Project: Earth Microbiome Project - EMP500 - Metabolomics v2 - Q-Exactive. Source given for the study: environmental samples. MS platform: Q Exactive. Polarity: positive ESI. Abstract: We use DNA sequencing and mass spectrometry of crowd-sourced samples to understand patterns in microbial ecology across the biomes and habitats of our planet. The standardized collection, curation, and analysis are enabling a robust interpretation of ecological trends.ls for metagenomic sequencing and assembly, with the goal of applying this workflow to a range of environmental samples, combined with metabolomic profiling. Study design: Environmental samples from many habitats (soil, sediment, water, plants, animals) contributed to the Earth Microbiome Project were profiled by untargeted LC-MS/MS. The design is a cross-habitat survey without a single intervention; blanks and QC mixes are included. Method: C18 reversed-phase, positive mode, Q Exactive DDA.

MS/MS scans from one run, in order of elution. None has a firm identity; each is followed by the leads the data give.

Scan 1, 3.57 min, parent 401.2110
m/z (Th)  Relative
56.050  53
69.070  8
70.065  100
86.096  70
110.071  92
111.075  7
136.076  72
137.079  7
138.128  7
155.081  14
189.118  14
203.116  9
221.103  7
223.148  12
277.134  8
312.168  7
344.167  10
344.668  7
Small ions: 155.081 C7H11N2O2+, 138.128 C9H16N+, 136.076 C8H10NO+, 110.071 C5H8N3+, 86.096 C5H12N+, 70.065 C4H8N+, 69.070 C5H9+, 56.050 C3H6N+.

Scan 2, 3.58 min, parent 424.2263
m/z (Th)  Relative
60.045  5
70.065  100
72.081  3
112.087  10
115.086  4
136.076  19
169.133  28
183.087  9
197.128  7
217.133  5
Small ions: 169.133 C9H17N2O+, 136.076 C8H10NO+, 112.087 C5H10N3+, 70.065 C4H8N+, 60.045 C2H6NO+.

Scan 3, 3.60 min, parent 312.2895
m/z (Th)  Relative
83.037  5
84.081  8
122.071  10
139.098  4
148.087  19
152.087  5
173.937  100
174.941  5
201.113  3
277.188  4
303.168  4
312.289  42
Small ions: 84.081 C5H10N+.

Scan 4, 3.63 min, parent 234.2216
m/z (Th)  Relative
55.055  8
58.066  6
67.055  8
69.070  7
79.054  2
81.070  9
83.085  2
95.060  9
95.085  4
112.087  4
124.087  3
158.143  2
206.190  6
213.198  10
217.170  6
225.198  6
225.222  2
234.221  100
Best ion formula, uncertain: C16H28N+.
Annotated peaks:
  55.055 C4H7+
  58.066 C3H8N+
  67.055 C5H7+
  69.070 C5H9+
  79.054 C6H7+
  81.070 C6H9+
  83.085 C6H11+
  95.085 C7H11+
  206.190 C14H24N+ (C2H4 lost)
  234.221 C16H28N+ (precursor)
Ranked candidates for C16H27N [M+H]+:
  C=NC(C)(CC=CC(C)C)C1CC=C(C)CC1 (0.19)
  CC(C)C1C=CC(C)(C=CN2CCCC2)CC1 (0.04)
  C=NC1(C(C)C)CC2C3(C)CCC2(C)CC1C3 (0.04)
  none of these (0.73)

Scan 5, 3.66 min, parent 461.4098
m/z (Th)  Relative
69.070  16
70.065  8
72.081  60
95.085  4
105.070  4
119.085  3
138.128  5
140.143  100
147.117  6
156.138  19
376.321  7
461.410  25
Likely formula C29H52N2O2 ([M+H]+, ion C29H53N2O2+).
Annotated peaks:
  69.070 C5H9+
  70.065 C4H8N+
  72.081 C4H10N+
  138.128 C9H16N+
  140.143 C9H18N+
  147.117 C11H15+
  156.138 C9H18NO+
  376.321 C24H42NO2+ (C5H11N lost)
  461.410 C29H53N2O2+ (precursor)

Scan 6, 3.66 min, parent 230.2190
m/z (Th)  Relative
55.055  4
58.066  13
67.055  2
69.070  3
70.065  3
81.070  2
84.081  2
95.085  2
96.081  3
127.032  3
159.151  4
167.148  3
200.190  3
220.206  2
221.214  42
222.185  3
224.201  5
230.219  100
Unknown.

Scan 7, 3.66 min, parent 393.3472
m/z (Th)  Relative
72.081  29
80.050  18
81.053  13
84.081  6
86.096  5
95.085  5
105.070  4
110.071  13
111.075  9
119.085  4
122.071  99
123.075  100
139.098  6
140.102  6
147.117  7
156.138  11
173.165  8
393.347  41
Small ions: 173.165 C9H21N2O+, 156.138 C9H18NO+, 147.117 C11H15+, 139.098 C6H11N4+, 122.071 C6H8N3+, 110.071 C5H8N3+, 84.081 C5H10N+, 80.050 C5H6N+, 72.081 C4H10N+.

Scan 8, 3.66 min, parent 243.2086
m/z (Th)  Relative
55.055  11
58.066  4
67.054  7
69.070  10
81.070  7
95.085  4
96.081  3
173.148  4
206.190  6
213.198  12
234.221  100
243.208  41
Mass differences fit CH2O to 213.198. Small ions: 81.070 C6H9+, 69.070 C5H9+, 67.054 C5H7+, 55.055 C4H7+.
